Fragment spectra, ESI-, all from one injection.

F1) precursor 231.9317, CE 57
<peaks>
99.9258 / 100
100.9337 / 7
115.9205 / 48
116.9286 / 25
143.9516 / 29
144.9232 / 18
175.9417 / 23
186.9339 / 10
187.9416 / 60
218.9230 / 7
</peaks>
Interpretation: Likely inorganic or metal-containing ion. RT = 11.0 min

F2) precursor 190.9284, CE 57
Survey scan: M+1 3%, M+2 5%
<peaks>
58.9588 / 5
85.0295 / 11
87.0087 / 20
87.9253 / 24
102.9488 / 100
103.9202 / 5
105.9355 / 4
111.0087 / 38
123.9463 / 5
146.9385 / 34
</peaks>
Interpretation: Likely inorganic or metal-containing ion. RT = 10.9 min

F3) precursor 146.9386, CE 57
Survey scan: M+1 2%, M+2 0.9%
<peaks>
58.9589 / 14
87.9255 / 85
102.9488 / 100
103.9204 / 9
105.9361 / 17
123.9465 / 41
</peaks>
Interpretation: Likely inorganic or metal-containing ion. RT = 10.9 min

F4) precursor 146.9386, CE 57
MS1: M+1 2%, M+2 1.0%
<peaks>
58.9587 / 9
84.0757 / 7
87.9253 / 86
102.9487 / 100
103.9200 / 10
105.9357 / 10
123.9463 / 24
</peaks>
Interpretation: Likely inorganic or metal-containing ion. RT = 11.0 min

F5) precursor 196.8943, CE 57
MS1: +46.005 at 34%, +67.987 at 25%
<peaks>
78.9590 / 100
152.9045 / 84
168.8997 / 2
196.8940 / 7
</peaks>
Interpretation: Likely inorganic or metal-containing ion. A better scan would help confirm this. RT = 11.0 min

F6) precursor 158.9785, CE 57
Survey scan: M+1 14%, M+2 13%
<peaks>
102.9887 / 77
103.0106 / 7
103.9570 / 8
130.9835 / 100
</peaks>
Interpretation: Likely magnesium adduct ion: MgC3H3O6-. A better scan would help confirm this. RT = 11.0 min

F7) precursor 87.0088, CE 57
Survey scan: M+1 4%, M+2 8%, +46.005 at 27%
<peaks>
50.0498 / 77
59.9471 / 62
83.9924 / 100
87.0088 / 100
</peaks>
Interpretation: The ion is C3H3O3-. Some main peaks are unassigned, so the spectrum may be mixed. RT = 11.0 min

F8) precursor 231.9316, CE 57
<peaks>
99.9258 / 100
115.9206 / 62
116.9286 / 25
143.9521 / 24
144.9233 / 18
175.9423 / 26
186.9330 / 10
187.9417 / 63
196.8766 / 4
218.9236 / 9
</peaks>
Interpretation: Likely inorganic or metal-containing ion. RT = 10.9 min

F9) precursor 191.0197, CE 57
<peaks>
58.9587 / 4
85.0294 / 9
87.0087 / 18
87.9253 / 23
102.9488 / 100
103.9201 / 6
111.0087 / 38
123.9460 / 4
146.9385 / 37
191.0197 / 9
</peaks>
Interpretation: The ion is C6H7O7-. Some main peaks are unassigned, so the spectrum may be mixed. The spectrum may be mixed. RT = 11.0 min

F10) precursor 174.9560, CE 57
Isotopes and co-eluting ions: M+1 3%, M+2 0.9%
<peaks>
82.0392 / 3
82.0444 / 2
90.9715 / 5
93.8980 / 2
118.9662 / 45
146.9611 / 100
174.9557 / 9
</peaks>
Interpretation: Likely calcium adduct ion: CaC3H3O6-. RT = 10.9 min

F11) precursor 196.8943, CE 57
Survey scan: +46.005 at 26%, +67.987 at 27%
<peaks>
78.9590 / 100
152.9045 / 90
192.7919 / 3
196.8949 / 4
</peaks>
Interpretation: Likely inorganic or metal-containing ion. A better scan would help confirm this. RT = 10.9 min

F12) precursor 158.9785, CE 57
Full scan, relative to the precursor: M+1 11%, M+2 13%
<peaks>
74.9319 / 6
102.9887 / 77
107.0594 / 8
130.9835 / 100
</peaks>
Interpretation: Likely magnesium adduct ion: MgC3H3O6-. A better scan would help confirm this. RT = 10.9 min

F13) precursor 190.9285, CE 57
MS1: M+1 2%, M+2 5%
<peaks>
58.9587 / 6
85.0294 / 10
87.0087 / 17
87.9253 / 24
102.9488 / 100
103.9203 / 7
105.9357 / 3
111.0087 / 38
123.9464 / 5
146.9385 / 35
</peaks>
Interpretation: Likely inorganic or metal-containing ion. RT = 11.0 min

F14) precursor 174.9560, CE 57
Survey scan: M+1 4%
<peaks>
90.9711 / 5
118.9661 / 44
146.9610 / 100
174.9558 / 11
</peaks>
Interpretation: Likely calcium adduct ion: CaC3H3O6-. RT = 11.0 min

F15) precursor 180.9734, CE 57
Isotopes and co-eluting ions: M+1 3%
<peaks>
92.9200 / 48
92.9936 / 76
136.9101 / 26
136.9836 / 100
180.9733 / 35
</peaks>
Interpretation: Likely inorganic or metal-containing ion. RT = 11.0 min

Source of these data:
Sample origin: Homo sapiens; Rickettsia parkeri
MS platform: Thermo Q Exactive HF hybrid Orbitrap
This injection: treatment: Rickettsia parkeri infection; time: 4 days; strain: A549; material: A549 cells; genotype: Rickettsia parkeri & human
Data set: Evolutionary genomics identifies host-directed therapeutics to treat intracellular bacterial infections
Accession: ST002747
